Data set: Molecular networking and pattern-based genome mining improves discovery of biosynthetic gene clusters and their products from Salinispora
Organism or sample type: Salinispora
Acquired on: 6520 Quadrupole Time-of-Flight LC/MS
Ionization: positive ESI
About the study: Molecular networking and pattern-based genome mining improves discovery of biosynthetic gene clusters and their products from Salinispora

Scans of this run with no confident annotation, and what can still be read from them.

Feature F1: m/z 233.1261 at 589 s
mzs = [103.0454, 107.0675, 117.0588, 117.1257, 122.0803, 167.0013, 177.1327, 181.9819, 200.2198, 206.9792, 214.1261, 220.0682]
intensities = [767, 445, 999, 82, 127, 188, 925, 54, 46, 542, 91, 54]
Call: Ion formula C11H18N2NaO2+; adduct and structure open. This ion alone may not settle the call. Much of the strong signal is not assigned to this ion.

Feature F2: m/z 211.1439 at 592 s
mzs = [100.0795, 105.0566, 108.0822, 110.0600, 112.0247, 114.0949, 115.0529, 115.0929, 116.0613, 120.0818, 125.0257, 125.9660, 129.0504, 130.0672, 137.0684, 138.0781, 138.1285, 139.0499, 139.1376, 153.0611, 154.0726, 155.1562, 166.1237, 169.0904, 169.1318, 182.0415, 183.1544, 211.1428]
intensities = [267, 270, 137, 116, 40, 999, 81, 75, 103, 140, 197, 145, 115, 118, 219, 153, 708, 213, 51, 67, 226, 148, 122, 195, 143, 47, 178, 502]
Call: Best ion formula, uncertain: C11H19N2O2+. Much of the strong signal is not assigned to this ion.

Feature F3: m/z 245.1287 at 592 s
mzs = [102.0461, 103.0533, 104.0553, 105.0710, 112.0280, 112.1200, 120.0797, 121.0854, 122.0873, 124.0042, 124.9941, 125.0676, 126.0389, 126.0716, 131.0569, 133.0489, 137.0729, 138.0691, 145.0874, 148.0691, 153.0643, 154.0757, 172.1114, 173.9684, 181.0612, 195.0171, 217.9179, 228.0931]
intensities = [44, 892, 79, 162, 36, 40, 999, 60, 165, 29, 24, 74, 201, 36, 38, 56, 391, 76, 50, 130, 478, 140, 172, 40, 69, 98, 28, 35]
annotation = ["", "C8H7+", "", "C8H9+", "", "", "C8H10N+", "", "", "", "", "", "", "", "", "", "", "", "", "", "C7H9N2O2+", "", "C12H14N+", "", "", "", "", ""]
Call: Tentatively cyclo(L-Phe-D-Pro), O=C1NC(Cc2ccccc2)C(=O)N2CCCC12 or a related isomer (C14H16N2O2, [M+H]+). Class: Carboxylic acids and derivatives. Confidence 0.54.
Candidates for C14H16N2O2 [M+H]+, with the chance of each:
- 54% cyclo(L-Phe-D-Pro), O=C1NC(Cc2ccccc2)C(=O)N2CCCC12
- 46% something else

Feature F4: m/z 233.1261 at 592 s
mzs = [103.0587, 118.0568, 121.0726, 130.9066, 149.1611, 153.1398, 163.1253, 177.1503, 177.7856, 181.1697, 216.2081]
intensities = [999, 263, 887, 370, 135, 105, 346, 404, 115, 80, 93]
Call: Best ion formula, uncertain: C11H18N2NaO2+. This ion alone may not settle the call. Much of the strong signal is not assigned to this ion.

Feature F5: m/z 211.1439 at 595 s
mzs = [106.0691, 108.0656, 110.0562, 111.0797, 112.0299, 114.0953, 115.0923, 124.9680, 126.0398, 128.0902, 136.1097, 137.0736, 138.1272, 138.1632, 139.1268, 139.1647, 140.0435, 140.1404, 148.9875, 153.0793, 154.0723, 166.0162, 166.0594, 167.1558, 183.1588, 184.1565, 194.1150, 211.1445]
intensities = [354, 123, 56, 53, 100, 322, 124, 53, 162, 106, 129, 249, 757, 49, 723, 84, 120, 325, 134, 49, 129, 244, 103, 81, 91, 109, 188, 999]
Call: Best ion formula, uncertain: C11H19N2O2+. Much of the strong signal is not assigned to this ion.

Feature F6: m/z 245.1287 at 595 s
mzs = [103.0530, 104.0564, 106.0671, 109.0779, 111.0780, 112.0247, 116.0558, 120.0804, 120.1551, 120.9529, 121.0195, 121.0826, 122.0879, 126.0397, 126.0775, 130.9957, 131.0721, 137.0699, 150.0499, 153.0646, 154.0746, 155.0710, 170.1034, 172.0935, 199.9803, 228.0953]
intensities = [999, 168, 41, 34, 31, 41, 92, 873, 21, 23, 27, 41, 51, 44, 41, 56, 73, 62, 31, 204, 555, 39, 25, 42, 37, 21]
annotation = ["C8H7+", "", "", "", "", "", "", "C8H10N+", "", "", "", "", "", "", "", "", "", "C7H9N2O+", "", "C7H9N2O2+", "", "", "", "", "", ""]
Call: Tentatively cyclo(L-Phe-D-Pro), O=C1NC(Cc2ccccc2)C(=O)N2CCCC12 or a related isomer (C14H16N2O2, [M+H]+). Class: Carboxylic acids and derivatives. Confidence 0.54.
Candidates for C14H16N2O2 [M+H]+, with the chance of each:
- 54% cyclo(L-Phe-D-Pro), O=C1NC(Cc2ccccc2)C(=O)N2CCCC12
- 46% something else

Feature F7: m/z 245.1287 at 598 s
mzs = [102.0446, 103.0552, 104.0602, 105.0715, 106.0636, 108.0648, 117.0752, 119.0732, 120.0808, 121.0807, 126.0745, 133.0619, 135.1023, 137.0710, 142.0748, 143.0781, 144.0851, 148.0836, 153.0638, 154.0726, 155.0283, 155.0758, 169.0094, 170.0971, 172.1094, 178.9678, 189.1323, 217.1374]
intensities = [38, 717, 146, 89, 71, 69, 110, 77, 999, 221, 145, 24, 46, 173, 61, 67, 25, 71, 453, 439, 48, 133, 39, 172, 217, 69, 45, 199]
annotation = ["", "C8H7+", "", "", "C7H8N+", "", "", "", "C8H10N+", "", "", "", "", "C7H9N2O+", "", "", "", "", "", "", "", "", "", "C12H12N+", "", "", "", ""]
Call: [M+H]+ of C14H16N2O2; probably cyclo(L-Phe-D-Pro), O=C1NC(Cc2ccccc2)C(=O)N2CCCC12 or a near isomer. Class: Carboxylic acids and derivatives. Confidence 0.74.
Candidates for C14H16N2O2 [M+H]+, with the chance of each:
- 39% cyclo(L-Phe-D-Pro), O=C1NC(Cc2ccccc2)C(=O)N2CCCC12
- 61% something else

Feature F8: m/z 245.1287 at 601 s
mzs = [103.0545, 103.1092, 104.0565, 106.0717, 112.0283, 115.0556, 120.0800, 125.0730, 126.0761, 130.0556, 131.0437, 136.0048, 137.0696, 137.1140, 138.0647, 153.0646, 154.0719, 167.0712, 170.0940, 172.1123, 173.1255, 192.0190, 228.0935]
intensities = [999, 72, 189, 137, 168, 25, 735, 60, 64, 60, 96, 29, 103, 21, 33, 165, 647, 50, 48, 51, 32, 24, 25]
annotation = ["C8H7+", "", "", "", "", "", "C8H10N+", "", "", "", "", "", "C7H9N2O+", "", "", "C7H9N2O2+", "", "", "", "C12H14N+", "", "", ""]
Call: Tentatively cyclo(L-Phe-D-Pro), O=C1NC(Cc2ccccc2)C(=O)N2CCCC12 or a related isomer (C14H16N2O2, [M+H]+). Class: Carboxylic acids and derivatives. Confidence 0.54.
Candidates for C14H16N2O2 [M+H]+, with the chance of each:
- 54% cyclo(L-Phe-D-Pro), O=C1NC(Cc2ccccc2)C(=O)N2CCCC12
- 46% something else

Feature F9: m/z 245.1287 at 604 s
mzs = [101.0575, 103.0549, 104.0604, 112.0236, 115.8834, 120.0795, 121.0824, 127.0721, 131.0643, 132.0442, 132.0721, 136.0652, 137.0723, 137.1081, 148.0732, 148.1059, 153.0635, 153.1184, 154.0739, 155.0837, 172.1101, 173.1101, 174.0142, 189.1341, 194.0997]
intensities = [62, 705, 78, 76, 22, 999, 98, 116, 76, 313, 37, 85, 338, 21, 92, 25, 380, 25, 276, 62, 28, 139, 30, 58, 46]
annotation = ["", "C8H7+", "", "", "", "C8H10N+", "", "", "", "C8H6NO+", "", "", "C7H9N2O+", "", "", "", "", "", "", "", "", "", "", "", ""]
Call: Tentatively cyclo(L-Phe-D-Pro), O=C1NC(Cc2ccccc2)C(=O)N2CCCC12 or a related isomer (C14H16N2O2, [M+H]+). Class: Carboxylic acids and derivatives. Confidence 0.53.
Candidates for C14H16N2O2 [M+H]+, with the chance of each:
- 53% cyclo(L-Phe-D-Pro), O=C1NC(Cc2ccccc2)C(=O)N2CCCC12
- 47% something else

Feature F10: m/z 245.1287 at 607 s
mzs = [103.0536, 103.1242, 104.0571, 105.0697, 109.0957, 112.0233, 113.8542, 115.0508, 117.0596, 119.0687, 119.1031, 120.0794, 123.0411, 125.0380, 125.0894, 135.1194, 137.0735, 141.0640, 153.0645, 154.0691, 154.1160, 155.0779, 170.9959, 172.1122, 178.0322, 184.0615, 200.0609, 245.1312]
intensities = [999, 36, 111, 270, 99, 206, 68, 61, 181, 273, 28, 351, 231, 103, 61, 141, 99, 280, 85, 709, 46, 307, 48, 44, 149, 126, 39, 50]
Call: Best ion formula, uncertain: C14H17N2O2+. Much of the strong signal is not assigned to this ion.

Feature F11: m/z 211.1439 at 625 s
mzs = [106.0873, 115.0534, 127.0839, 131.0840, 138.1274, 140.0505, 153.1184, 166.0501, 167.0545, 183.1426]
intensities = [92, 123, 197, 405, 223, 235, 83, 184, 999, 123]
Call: Best ion formula, uncertain: C11H19N2O2+. This spectrum alone may not be enough to confirm it. Much of the strong signal is not assigned to this ion.

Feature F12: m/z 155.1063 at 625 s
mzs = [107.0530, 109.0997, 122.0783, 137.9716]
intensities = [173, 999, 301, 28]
annotation = ["", "C8H13+", "", ""]
Call: Best ion formula, uncertain: C9H15O2+. This scan alone may not settle the call. Confidence 0.77.

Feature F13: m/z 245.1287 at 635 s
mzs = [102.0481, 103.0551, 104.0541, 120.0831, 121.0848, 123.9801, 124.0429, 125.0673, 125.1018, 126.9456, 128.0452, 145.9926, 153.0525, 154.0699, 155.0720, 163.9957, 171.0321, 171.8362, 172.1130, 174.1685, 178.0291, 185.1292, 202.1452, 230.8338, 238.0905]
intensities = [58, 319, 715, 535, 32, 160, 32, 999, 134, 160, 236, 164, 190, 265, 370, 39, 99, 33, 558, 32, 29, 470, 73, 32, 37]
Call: Best ion formula, uncertain: C14H17N2O2+. This scan alone may not settle the call. Much of the strong signal is not assigned to this ion.

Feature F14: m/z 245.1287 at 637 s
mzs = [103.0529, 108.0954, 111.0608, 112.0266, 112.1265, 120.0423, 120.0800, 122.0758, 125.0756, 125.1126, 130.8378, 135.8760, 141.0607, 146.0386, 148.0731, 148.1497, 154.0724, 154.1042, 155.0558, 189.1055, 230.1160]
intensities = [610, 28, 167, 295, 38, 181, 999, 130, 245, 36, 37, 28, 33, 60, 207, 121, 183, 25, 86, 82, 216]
annotation = ["C8H7+", "", "", "", "", "", "C8H10N+", "", "", "", "", "", "", "", "", "", "", "", "", "", ""]
Call: Best ion formula, uncertain: C14H17N2O2+. Confidence 0.71.
Candidates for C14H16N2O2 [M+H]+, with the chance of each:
- 17% cyclo(L-Phe-D-Pro), O=C1NC(Cc2ccccc2)C(=O)N2CCCC12
- 83% something else

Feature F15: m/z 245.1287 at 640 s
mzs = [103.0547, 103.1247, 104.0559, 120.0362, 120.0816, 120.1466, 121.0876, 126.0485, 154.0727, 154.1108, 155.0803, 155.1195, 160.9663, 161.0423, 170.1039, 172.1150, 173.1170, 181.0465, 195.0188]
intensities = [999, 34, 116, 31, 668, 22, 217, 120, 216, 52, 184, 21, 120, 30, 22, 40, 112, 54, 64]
annotation = ["C8H7+", "", "", "", "C8H10N+", "", "", "", "", "", "C7H11N2O2+", "", "", "", "", "", "", "", ""]
Call: C14H17N2O2+; most likely C14H16N2O2 as [M+H]+. No structure assigned. Confidence 0.76.
Candidates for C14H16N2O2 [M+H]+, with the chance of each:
- 30% cyclo(L-Phe-D-Pro), O=C1NC(Cc2ccccc2)C(=O)N2CCCC12
- 70% something else

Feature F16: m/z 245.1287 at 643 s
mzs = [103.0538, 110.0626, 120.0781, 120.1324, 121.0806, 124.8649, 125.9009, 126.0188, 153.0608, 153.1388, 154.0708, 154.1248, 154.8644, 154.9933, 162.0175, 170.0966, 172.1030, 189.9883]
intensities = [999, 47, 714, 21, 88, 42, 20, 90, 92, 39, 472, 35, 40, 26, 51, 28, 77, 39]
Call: Best ion formula, uncertain: C14H17N2O2+. This scan alone may not settle the call.

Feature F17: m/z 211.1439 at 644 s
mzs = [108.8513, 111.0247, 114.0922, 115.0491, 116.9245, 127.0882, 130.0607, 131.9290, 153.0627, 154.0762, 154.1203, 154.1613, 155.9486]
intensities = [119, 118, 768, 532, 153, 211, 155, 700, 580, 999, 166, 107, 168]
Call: Best ion formula, uncertain: C11H19N2O2+. Much of the strong signal is not assigned to this ion.

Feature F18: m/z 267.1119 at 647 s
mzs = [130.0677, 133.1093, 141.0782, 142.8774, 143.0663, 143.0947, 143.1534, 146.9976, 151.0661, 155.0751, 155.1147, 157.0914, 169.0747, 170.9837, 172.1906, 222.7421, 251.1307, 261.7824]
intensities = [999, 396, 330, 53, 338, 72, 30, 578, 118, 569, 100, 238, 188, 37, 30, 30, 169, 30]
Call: Ion formula C14H16N2NaO2+; adduct and structure open. This ion alone may not settle the call. Much of the strong signal is not assigned to this ion.

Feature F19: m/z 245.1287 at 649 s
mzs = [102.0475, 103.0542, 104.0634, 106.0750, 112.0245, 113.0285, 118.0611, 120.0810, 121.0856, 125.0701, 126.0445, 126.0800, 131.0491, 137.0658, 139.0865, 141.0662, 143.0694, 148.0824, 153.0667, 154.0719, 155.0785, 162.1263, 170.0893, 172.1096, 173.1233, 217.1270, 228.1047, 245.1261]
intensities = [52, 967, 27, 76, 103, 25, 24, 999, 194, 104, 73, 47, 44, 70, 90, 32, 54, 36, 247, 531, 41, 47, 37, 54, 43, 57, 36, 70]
annotation = ["", "C8H7+", "", "", "", "", "", "C8H10N+", "", "C6H9N2O+", "", "", "C9H7O+", "", "C7H11N2O+", "", "", "", "C7H9N2O2+", "", "", "C11H16N+", "", "", "", "", "", "C14H17N2O2+ precursor"]
Call: Tentatively cyclo(L-Phe-D-Pro), O=C1NC(Cc2ccccc2)C(=O)N2CCCC12 or a related isomer (C14H16N2O2, [M+H]+). Class: Carboxylic acids and derivatives. Confidence 0.59.
Candidates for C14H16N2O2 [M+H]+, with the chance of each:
- 59% cyclo(L-Phe-D-Pro), O=C1NC(Cc2ccccc2)C(=O)N2CCCC12
- 41% something else
